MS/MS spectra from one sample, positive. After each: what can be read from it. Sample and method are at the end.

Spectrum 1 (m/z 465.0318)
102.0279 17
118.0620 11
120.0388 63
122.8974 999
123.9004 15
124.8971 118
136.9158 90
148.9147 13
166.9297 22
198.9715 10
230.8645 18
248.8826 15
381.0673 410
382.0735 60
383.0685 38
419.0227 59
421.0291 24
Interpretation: Reads as inorganic or metal-containing ion. Estimated probability 0.80. Elutes at 0.3 min.

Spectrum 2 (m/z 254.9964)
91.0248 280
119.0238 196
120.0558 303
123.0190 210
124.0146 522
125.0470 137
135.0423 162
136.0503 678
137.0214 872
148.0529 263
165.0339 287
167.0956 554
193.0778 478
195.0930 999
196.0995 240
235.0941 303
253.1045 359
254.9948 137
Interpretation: No formula scored well. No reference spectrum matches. Elutes at 0.5 min.

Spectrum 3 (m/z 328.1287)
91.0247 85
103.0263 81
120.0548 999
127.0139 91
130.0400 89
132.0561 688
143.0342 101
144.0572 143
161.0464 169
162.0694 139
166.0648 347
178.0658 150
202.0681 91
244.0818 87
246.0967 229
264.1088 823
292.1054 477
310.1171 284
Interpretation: Losses from the precursor: H2O to 310.1171. By mass alone: 130.0400 C7H4N3+, 120.0548 C6H6N3+. No formula scored well. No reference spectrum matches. Elutes at 0.6 min.

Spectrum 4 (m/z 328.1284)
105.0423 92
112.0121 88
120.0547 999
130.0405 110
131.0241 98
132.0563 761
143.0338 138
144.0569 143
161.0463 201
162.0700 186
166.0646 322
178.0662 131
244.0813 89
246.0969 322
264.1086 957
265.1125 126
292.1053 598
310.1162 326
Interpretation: Losses from the precursor: H2O to 310.1162, 2 H2O to 292.1053. No formula scored well. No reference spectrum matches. Elutes at 0.6 min.

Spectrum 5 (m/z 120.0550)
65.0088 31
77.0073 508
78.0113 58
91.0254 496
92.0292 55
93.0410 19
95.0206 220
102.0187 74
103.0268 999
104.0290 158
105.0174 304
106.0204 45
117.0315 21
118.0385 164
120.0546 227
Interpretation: No formula scored well. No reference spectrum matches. Elutes at 0.6 min.

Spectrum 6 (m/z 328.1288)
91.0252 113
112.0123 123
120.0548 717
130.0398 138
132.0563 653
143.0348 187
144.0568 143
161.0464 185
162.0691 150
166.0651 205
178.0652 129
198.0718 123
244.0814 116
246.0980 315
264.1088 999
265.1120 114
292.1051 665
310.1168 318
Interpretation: Losses from the precursor: H2O to 310.1168. By mass alone: 130.0398 C7H4N3+, 120.0548 C6H6N3+. No formula scored well. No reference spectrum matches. Elutes at 0.6 min.

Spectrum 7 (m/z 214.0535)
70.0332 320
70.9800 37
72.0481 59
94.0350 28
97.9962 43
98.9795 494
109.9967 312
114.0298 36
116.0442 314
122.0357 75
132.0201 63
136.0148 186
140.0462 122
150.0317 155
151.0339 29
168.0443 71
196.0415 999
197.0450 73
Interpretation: Best ion formula, uncertain: C9H12NO3S+. The call may need more than this one scan. Elutes at 0.6 min.

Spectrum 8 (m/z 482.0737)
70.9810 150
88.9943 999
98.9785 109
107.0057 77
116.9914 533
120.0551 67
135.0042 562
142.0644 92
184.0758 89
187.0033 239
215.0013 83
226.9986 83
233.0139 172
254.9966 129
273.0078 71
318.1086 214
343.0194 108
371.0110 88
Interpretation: By mass alone: 142.0644 C10H8N+, 120.0551 C6H6N3+. No formula scored well. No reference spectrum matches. Elutes at 0.6 min.

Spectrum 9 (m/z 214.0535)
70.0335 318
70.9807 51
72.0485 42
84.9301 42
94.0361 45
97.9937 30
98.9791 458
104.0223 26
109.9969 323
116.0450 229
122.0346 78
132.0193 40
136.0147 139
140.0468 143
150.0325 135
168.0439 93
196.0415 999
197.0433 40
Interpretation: Losses from the precursor: H2O to 196.0415. No formula scored well. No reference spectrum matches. Elutes at 0.7 min.

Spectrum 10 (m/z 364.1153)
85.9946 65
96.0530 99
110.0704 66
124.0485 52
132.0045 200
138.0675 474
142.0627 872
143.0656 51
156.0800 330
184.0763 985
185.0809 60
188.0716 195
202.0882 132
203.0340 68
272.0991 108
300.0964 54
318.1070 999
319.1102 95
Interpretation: Tentative formulas, best first: C16H18N3O7+ 0.84. If right, neutral C16H17N3O7, [M+H]+. If C16H18N3O7+: fragments: 318.1070 C15H16N3O5+, 300.0964 C15H14N3O4+, 203.0340 C11H7O4+, 188.0716 C11H10NO2+, 184.0763 C12H10NO+, 156.0800 C11H10N+, 110.0704 C5H8N3+. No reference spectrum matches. Elutes at 0.7 min.

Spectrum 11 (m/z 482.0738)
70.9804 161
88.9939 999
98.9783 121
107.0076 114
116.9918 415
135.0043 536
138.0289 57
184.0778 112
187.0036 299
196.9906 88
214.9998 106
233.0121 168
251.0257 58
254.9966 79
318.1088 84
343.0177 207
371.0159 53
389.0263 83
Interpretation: By mass alone: 138.0289 C5H4N3O2+. Tentative formulas, best first: C19H15F3N5O5S+ 0.09. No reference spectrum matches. Elutes at 0.7 min.

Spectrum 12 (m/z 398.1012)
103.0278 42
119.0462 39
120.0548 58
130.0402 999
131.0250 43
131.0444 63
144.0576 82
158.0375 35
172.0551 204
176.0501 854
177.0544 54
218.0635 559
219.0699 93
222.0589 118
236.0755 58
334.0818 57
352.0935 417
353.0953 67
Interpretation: Losses from the precursor: CH2O2 to 352.0935. By mass alone: 120.0548 C6H6N3+. No formula scored well. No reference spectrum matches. Elutes at 0.8 min.

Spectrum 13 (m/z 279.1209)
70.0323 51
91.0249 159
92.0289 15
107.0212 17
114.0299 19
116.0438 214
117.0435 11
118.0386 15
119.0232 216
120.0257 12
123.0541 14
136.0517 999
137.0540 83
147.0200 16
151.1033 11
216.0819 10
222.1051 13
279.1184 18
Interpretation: No formula scored well. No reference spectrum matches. Elutes at 0.8 min.

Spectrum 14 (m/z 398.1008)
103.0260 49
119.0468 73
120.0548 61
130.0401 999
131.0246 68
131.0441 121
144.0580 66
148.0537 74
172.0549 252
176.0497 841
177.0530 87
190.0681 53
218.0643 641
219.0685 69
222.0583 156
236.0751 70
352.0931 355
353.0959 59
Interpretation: Losses from the precursor: CH2O2 to 352.0931. By mass alone: 120.0548 C6H6N3+. No formula scored well. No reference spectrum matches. Elutes at 0.8 min.

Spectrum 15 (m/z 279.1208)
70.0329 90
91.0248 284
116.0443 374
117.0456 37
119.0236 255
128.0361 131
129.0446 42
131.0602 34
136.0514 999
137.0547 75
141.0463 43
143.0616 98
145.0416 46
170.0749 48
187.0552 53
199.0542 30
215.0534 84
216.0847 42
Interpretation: No formula scored well. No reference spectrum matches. Elutes at 0.8 min.

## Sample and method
Species: Cortinarius alboviolaceus
Mass spectrometer: impact HD
Material: mushroom fruiting body tissue
Setting: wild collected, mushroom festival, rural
Extract: methanol
Study: Mount Pisgah Mushrooms 2019 Samples
